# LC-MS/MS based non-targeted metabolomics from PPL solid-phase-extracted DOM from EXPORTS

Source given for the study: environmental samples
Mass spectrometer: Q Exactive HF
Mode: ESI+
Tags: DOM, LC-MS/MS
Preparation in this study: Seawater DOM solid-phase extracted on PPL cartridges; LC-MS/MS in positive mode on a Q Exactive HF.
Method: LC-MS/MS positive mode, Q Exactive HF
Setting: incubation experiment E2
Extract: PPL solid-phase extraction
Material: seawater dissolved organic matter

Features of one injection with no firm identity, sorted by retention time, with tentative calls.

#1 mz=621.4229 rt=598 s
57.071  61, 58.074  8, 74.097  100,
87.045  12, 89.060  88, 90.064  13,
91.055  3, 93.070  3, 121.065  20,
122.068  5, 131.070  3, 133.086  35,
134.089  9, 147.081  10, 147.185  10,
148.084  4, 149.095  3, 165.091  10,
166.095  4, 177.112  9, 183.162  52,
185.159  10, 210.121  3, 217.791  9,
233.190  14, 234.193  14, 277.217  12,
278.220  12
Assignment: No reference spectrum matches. Formula: undetermined. Low-mass fragments fit 147.081 C10H11O+, 133.086 C6H13O3+, 121.065 C8H9O+, 89.060 C4H9O2+, 87.045 C4H7O2+, 74.097 C4H12N+.

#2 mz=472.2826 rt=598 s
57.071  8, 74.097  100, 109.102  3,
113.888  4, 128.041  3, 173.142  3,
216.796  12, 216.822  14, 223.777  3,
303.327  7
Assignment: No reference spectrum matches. Tentative formulas, best first: C24H43NO6P+ (score 0.17, explains 37%). Low-mass fragments fit 74.097 C4H12N+.

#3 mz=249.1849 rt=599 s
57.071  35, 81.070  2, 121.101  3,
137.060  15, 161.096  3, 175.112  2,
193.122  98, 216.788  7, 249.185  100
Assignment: [M+H]+ of C16H24O2, probably 3',5'-Bis(tert-butyl)-4'-hydroxyacetophenone, CC(=O)c1cc(C(C)(C)C)c(O)c(C(C)(C)C)c1.
Chance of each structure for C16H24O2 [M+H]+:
3',5'-Bis(tert-butyl)-4'-hydroxyacetophenone, CC(=O)c1cc(C(C)(C)C)c(O)c(C(C)(C)C)c1, p=0.74
1-(3,5-ditert-butyl-2-hydroxyphenyl)ethanone, CC(=O)c1cc(C(C)(C)C)cc(C(C)(C)C)c1O, p=0.03
7-tert-butyl-2,2,8-trimethyl-3,4-dihydrochromen-6-ol, Cc1c2c(cc(O)c1C(C)(C)C)CCC(C)(C)O2, p=0.03
not listed, p=0.20
Fragment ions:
57.071 = C4H9+ (piece *C(C)(C)C)
137.060 = C8H9O2+
193.122 = C12H17O2+ (piece *c1cc(C(C)=O)cc(C(C)(C)C)c1O)
249.185 = C16H25O2+ precursor

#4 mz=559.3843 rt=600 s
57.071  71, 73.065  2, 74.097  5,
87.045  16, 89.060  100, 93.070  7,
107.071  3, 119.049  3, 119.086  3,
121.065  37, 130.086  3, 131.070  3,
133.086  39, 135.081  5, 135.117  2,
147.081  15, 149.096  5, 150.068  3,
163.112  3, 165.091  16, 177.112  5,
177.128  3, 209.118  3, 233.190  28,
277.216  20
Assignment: [M+H]+ of C30H54O9, probably Anapoe-X-114, CC(C)(C)CC(C)(C)c1ccc(OCCOCCOCCOCCOCCOCCOCCOCCO)cc1. Class: Benzene and substituted derivatives.
Chance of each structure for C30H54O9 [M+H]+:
Anapoe-X-114, CC(C)(C)CC(C)(C)c1ccc(OCCOCCOCCOCCOCCOCCOCCOCCO)cc1, p=0.70
not listed, p=0.30
Fragment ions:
57.071 = C4H9+ (piece *C(C)(C)C)
87.045 = C4H7O2+
89.060 = C4H9O2+ (piece *CCOCCO)
93.070 = C7H9+
121.065 = C8H9O+
133.086 = C6H13O3+ (piece *CCOCCOCCO)
135.081 = C9H11O+
147.081 = C10H11O+
149.096 = C10H13O+
165.091 = C10H13O2+
233.190 = C16H25O+ (piece *CCOc1ccc(C(C)(C)CC(C)(C)C)cc1)
277.216 = C18H29O2+ (piece *CCOCCOc1ccc(C(C)(C)CC(C)(C)C)cc1)

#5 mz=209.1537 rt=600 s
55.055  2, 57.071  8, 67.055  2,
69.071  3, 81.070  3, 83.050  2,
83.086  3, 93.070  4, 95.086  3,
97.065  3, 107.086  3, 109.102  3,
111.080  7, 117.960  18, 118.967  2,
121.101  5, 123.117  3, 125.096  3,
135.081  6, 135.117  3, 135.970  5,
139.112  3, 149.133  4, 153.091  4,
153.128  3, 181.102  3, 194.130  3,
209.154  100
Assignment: The ion is C13H21O2+.
Chance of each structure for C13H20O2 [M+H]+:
CC(=O)C=CC12OC1(C)CCCC2(C)C, p=0.12
not listed, p=0.88
Fragment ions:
55.055 = C4H7+
57.071 = C4H9+
67.055 = C5H7+
69.071 = C5H9+
81.070 = C6H9+
83.050 = C5H7O+
83.086 = C6H11+
93.070 = C7H9+
95.086 = C7H11+
97.065 = C6H9O+
107.086 = C8H11+
109.102 = C8H13+
111.080 = C7H11O+ loss of C6H10O
121.101 = C9H13+ loss of C4H8O2
123.117 = C9H15+ loss of C4H6O2
125.096 = C8H13O+ loss of C5H8O
135.081 = C9H11O+ loss of C4H10O
135.117 = C10H15+ loss of C3H6O2
139.112 = C9H15O+ loss of C4H6O
149.133 = C11H17+ loss of C2H4O2
153.091 = C9H13O2+ loss of C4H8
153.128 = C10H17O+ loss of C3H4O
209.154 = C13H21O2+ precursor

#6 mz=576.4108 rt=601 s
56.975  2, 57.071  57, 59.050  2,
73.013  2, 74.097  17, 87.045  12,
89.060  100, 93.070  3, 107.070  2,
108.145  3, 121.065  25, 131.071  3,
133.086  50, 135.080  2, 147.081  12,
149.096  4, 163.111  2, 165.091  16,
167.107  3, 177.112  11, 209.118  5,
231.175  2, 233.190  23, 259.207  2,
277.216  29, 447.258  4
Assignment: [M+NH4]+ of C30H54O9; best candidate, uncertain: Anapoe-X-114, CC(C)(C)CC(C)(C)c1ccc(OCCOCCOCCOCCOCCOCCOCCOCCO)cc1.
Chance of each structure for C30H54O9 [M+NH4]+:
Anapoe-X-114, CC(C)(C)CC(C)(C)c1ccc(OCCOCCOCCOCCOCCOCCOCCOCCO)cc1, p=0.52
CCCCCCCCc1ccc(OCCOCCOCCOCCOCCOCCOCCOCCO)cc1, p=0.11
not listed, p=0.37
Fragment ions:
57.071 = C4H9+
87.045 = C4H7O2+
89.060 = C4H9O2+
121.065 = C8H9O+
133.086 = C6H13O3+
147.081 = C10H11O+
149.096 = C10H13O+
165.091 = C10H13O2+
209.118 = C12H17O3+
233.190 = C16H25O+
277.216 = C18H29O2+

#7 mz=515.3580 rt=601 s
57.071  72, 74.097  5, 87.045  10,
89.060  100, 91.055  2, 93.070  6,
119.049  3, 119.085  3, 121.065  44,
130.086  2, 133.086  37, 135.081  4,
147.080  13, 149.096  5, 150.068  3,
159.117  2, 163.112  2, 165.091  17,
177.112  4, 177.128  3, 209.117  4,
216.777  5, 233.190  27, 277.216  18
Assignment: [M+H]+ of C28H50O8, probably CC(C)(C)CC(C)(C)c1ccc(OCCOCCOCCOCCOCCOCCOCCO)cc1. Class: Benzene and substituted derivatives.
Chance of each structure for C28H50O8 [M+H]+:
CC(C)(C)CC(C)(C)c1ccc(OCCOCCOCCOCCOCCOCCOCCO)cc1, p=0.72
not listed, p=0.28
Fragment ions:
57.071 = C4H9+ (piece *C(C)(C)C)
87.045 = C4H7O2+
93.070 = C7H9+
121.065 = C8H9O+
147.080 = C10H11O+
149.096 = C10H13O+
165.091 = C10H13O2+
233.190 = C16H25O+ (piece *CCOc1ccc(C(C)(C)CC(C)(C)C)cc1)

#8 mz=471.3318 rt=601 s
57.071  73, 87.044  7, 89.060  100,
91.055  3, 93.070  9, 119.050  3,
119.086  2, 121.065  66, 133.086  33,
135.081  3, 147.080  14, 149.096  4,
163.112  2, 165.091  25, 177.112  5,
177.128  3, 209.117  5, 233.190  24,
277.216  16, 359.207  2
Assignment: [M+H]+ of C26H46O7, probably CC(C)(C)CC(C)(C)c1ccc(OCCOCCOCCOCCOCCOCCO)cc1. Class: Benzene and substituted derivatives.
Chance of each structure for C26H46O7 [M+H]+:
CC(C)(C)CC(C)(C)c1ccc(OCCOCCOCCOCCOCCOCCO)cc1, p=0.77
not listed, p=0.23
Fragment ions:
57.071 = C4H9+ (piece *C(C)(C)C)
87.044 = C4H7O2+
93.070 = C7H9+
121.065 = C8H9O+
147.080 = C10H11O+
165.091 = C10H13O2+
209.117 = C12H17O3+
233.190 = C16H25O+ (piece *CCOc1ccc(C(C)(C)CC(C)(C)C)cc1)
277.216 = C18H29O2+ (piece *CCOCCOc1ccc(C(C)(C)CC(C)(C)C)cc1)

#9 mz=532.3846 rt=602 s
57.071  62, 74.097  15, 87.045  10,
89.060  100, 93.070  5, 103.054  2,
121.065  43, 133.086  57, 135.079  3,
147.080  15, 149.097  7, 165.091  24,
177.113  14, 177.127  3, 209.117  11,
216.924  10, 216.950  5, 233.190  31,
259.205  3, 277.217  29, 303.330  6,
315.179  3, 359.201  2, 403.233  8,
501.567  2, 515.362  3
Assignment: [M+NH4]+ of C28H50O8, probably CC(C)(C)CC(C)(C)c1ccc(OCCOCCOCCOCCOCCOCCOCCO)cc1. Class: Benzene and substituted derivatives.
Chance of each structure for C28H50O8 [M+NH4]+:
CC(C)(C)CC(C)(C)c1ccc(OCCOCCOCCOCCOCCOCCOCCO)cc1, p=0.77
not listed, p=0.23
Fragment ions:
57.071 = C4H9+ (piece *C(C)(C)C)
87.045 = C4H7O2+
93.070 = C7H9+
121.065 = C8H9O+
147.080 = C10H11O+
149.097 = C10H13O+
165.091 = C10H13O2+
209.117 = C12H17O3+
233.190 = C16H25O+ (piece *CCOc1ccc(C(C)(C)CC(C)(C)C)cc1)
277.217 = C18H29O2+ (piece *CCOCCOc1ccc(C(C)(C)CC(C)(C)C)cc1)

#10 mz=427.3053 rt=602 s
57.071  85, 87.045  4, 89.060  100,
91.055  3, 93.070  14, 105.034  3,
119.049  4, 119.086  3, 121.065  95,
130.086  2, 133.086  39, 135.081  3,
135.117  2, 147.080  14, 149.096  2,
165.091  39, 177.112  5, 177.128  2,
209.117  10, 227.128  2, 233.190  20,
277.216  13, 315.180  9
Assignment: [M+H]+ of C24H42O6; best candidate, uncertain: CC(C)(C)CC(C)(C)c1ccc(OCCOCCOCCOCCOCCO)cc1. Class: Benzene and substituted derivatives.
Chance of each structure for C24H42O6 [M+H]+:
CC(C)(C)CC(C)(C)c1ccc(OCCOCCOCCOCCOCCO)cc1, p=0.69
not listed, p=0.31
Fragment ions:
57.071 = C4H9+
93.070 = C7H9+
121.065 = C8H9O+
147.080 = C10H11O+
165.091 = C10H13O2+
209.117 = C12H17O3+
233.190 = C16H25O+

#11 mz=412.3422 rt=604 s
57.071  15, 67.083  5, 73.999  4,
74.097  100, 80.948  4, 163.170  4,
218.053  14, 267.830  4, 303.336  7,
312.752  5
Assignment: The ion is C24H46NO4+. A better scan would help confirm this.
Fragment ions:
57.071 = C4H9+
74.097 = C4H12N+

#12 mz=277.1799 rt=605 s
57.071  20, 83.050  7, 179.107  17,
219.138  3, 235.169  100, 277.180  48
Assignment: Tentatively (2,6-ditert-butyl-4-formylphenyl) acetate, CC(=O)Oc1c(C(C)(C)C)cc(C=O)cc1C(C)(C)C or a related isomer (C17H24O3, [M+H]+).
Chance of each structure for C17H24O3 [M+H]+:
(2,6-ditert-butyl-4-formylphenyl) acetate, CC(=O)Oc1c(C(C)(C)C)cc(C=O)cc1C(C)(C)C, p=0.38
(2,4-ditert-butyl-6-formylphenyl) acetate, CC(=O)Oc1c(C=O)cc(C(C)(C)C)cc1C(C)(C)C, p=0.05
(3,6-ditert-butyl-2-formylphenyl) acetate, CC(=O)Oc1c(C(C)(C)C)ccc(C(C)(C)C)c1C=O, p=0.03
CC(=O)OC=C1C=C(C(C)(C)C)C(=O)C(C(C)(C)C)=C1, p=0.03
not listed, p=0.51
Fragment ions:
57.071 = C4H9+
83.050 = C5H7O+
179.107 = C11H15O2+ loss of C6H10O
235.169 = C15H23O2+ loss of C2H2O
277.180 = C17H25O3+ precursor

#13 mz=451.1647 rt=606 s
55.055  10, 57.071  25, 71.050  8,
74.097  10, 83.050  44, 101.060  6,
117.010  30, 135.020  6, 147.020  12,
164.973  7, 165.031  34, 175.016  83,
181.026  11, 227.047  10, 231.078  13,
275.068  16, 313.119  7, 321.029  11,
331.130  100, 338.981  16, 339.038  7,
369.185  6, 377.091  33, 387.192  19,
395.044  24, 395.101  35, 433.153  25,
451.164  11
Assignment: Tentative composition C19H33O8P2+.

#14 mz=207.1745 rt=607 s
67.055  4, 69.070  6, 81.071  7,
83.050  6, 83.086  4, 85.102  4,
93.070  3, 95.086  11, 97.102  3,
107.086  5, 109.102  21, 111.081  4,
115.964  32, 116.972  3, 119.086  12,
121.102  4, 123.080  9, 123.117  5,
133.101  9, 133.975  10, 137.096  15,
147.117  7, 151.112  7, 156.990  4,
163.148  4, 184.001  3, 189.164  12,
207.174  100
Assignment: C14H23O+; most likely C14H22O as [M+H]+. No structure assigned.
Fragment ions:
67.055 = C5H7+
69.070 = C5H9+
81.071 = C6H9+
83.050 = C5H7O+
83.086 = C6H11+
85.102 = C6H13+
93.070 = C7H9+
95.086 = C7H11+
97.102 = C7H13+
107.086 = C8H11+
109.102 = C8H13+ loss of C6H10O
111.081 = C7H11O+ loss of C7H12
119.086 = C9H11+ loss of C5H12O
121.102 = C9H13+ loss of C5H10O
123.080 = C8H11O+ loss of C6H12
123.117 = C9H15+ loss of C5H8O
133.101 = C10H13+ loss of C4H10O
137.096 = C9H13O+ loss of C5H10
147.117 = C11H15+ loss of C3H8O
151.112 = C10H15O+ loss of C4H8
163.148 = C12H19+ loss of C2H4O
189.164 = C14H21+ loss of H2O
207.174 = C14H23O+ precursor

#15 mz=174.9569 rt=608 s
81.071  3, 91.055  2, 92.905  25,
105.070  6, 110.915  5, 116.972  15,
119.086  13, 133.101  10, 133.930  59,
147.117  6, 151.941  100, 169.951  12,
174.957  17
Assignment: Reads as inorganic or metal-containing ion.

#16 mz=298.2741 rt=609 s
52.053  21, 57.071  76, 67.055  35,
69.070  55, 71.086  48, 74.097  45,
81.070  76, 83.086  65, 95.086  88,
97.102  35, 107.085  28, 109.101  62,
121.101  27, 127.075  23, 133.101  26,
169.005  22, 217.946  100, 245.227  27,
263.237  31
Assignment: The ion is C18H36NO2+.
Fragment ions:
57.071 = C4H9+
67.055 = C5H7+
69.070 = C5H9+
71.086 = C5H11+
81.070 = C6H9+
83.086 = C6H11+
95.086 = C7H11+
97.102 = C7H13+
107.085 = C8H11+
109.101 = C8H13+
121.101 = C9H13+
127.075 = C7H11O2+
133.101 = C10H13+
245.227 = C18H29+ loss of 2 H2O + NH3
263.237 = C18H31O+ loss of H2O + NH3

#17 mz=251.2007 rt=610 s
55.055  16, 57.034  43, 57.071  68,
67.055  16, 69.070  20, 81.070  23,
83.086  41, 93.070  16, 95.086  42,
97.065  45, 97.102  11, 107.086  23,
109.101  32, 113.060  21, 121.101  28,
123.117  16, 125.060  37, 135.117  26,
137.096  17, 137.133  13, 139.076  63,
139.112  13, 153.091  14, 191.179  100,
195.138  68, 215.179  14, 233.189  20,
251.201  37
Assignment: [M+H]+ of C16H26O2, probably Sclareolide, CC1(C)CCCC2(C)C1CCC1(C)OC(=O)CC12.
Chance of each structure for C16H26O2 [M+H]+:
Sclareolide, CC1(C)CCCC2(C)C1CCC1(C)OC(=O)CC12, p=0.77
not listed, p=0.23
Fragment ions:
55.055 = C4H7+
57.034 = C3H5O+
57.071 = C4H9+
67.055 = C5H7+
69.070 = C5H9+
81.070 = C6H9+
83.086 = C6H11+
93.070 = C7H9+
95.086 = C7H11+
97.065 = C6H9O+
97.102 = C7H13+
107.086 = C8H11+
109.101 = C8H13+
113.060 = C6H9O2+
121.101 = C9H13+
123.117 = C9H15+
125.060 = C7H9O2+
135.117 = C10H15+
137.096 = C9H13O+
137.133 = C10H17+
139.076 = C8H11O2+
139.112 = C9H15O+
153.091 = C9H13O2+ loss of C7H14
191.179 = C14H23+ loss of C2H4O2
195.138 = C12H19O2+ loss of C4H8
251.201 = C16H27O2+ precursor

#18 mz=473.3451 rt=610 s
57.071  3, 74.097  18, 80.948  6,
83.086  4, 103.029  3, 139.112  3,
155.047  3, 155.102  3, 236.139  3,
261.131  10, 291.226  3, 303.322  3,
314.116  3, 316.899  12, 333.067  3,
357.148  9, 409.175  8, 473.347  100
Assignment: Tentative composition C24H50NaO7+.

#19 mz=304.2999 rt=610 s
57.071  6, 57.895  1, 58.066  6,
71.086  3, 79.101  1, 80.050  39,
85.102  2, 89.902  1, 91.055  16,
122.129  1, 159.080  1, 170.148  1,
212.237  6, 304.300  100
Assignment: Tentatively Benzododecinium, CCCCCCCCCCCC[N+](C)(C)Cc1ccccc1 or a related isomer (C21H38N, [M]+).
Chance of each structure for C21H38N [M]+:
Benzododecinium, CCCCCCCCCCCC[N+](C)(C)Cc1ccccc1, p=0.70
Cetylpyridinium, CCCCCCCCCCCCCCCC[n+]1ccccc1, p=0.06
not listed, p=0.24
Fragment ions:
57.071 = C4H9+
58.066 = C3H8N+
71.086 = C5H11+
80.050 = C5H6N+
85.102 = C6H13+
91.055 = C7H7+
212.237 = C14H30N+ loss of C7H8
304.300 = C21H38N+ precursor
